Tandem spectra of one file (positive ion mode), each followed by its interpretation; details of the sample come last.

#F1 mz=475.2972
147.1172 4 C11H15+
251.0470 89 C12H12O4P+
269.0518 4
307.1100 100 C16H20O4P+
308.1139 22
325.1175 4
363.1719 88 C20H28O4P+
364.1751 25
365.1811 7
419.2349 12 C24H36O4P+
Call: Ion C28H44O4P+, likely [M+H]+ of C28H43O4P; structure open. Likely class: Organic phosphoric acids and derivatives. Elutes at 474 s.
Structure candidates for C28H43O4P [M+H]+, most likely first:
bis(2,4-ditert-butylphenyl) hydrogen phosphate, CC(C)(C)c1ccc(OP(=O)(O)Oc2ccc(C(C)(C)C)cc2C(C)(C)C)c(C(C)(C)C)c1, p=0.30
bis(2,6-ditert-butylphenyl) hydrogen phosphate, CC(C)(C)c1cccc(C(C)(C)C)c1OP(=O)(O)Oc1c(C(C)(C)C)cccc1C(C)(C)C, p=0.07
CC(C)(C)CC(C)(C)c1ccc(OP(=O)(O)Oc2ccc(C(C)(C)CC(C)(C)C)cc2)cc1, p=0.04
bis(3,5-ditert-butylphenyl) hydrogen phosphate, CC(C)(C)c1cc(OP(=O)(O)Oc2cc(C(C)(C)C)cc(C(C)(C)C)c2)cc(C(C)(C)C)c1, p=0.03
something else, p=0.56

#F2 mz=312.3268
71.0848 2 C5H11+
88.0753 13 C4H10NO+
184.8913 4
312.3265 100 precursor
Call: Ion C20H42NO+, likely [M+H]+ of C20H41NO; structure open. Elutes at 529 s.
Structure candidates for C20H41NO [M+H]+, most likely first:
4-hexadecylmorpholine, CCCCCCCCCCCCCCCCN1CCOCC1, p=0.36
Icosanamide, CCCCCCCCCCCCCCCCCCCC(N)=O, p=0.04
something else, p=0.60

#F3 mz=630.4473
86.0969 4
90.9781 8
104.1074 33 C5H14NO+
146.9812 17 C2H5NaO4P+
158.9645 11
207.9995 3
226.9524 20
425.4007 18 C27H53O3+
426.4005 6
545.3598 5 C27H55NaO7P+
571.3743 100 C29H57NaO7P+
572.3773 42
573.3858 8
630.4501 31 precursor
Call: Probably LPC 24:0, C32H66NO7P, as [M+Na]+. Elutes at 562 s.

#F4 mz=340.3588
88.0754 12 C4H10NO+
184.8856 1
338.3421 3
340.3585 100 precursor
Call: The ion is C22H46NO+. This scan alone may not settle the call. Elutes at 565 s.
Structure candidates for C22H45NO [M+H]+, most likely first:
Docosanamide, CCCCCCCCCCCCCCCCCCCCCC(N)=O, p=0.10
4-octadecylmorpholine, CCCCCCCCCCCCCCCCCCN1CCOCC1, p=0.03
something else, p=0.87

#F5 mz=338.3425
81.0705 44 C6H9+
83.0861 100 C6H11+
95.0853 58 C7H11+
97.0650 54 C6H9O+
97.1014 99 C7H13+
100.0755 65 C5H10NO+
107.0857 43 C8H11+
109.1015 48 C8H13+
111.1168 43 C8H15+
114.0918 51 C6H12NO+
121.1019 68 C9H13+
135.1174 79 C10H15+
149.1330 58 C11H17+
338.3421 76 precursor
Call: Ion C22H44NO+, likely [M+H]+ of C22H43NO; structure open. Likely class: Fatty Acyls. Elutes at 550 s.

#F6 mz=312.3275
88.0761 21 C4H10NO+
184.8876 5
312.3271 100 precursor
Call: The ion is C20H42NO+. Elutes at 527 s.

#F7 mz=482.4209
71.0867 2
83.0853 2
85.0291 57 C4H5O2+
86.0317 4
97.0636 2
109.1024 2 C8H13+
139.1133 3
142.9388 4
144.1030 8 C7H14NO2+
145.1044 2
149.1332 3 C11H17+
321.3130 3
423.3447 5
482.4205 100 precursor
Call: The ion is C29H56NO4+. Likely class: Fatty Acyls. This scan alone may not settle the call. Elutes at 493 s.

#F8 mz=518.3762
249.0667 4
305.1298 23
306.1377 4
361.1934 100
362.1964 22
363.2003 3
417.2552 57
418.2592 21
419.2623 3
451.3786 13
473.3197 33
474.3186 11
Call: Neutral losses: C2H7N to 473.3197. Tentative formulas, best first: C31H53NO3P+, score 0.11. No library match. Elutes at 553 s.

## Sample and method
Species: Mus musculus
Instrument: impact
Preparation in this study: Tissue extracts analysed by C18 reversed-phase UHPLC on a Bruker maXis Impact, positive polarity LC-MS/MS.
Sample: method: C18 RP-UHPLC positive maXis Impact; material: vagina; treatment: Candida colonization
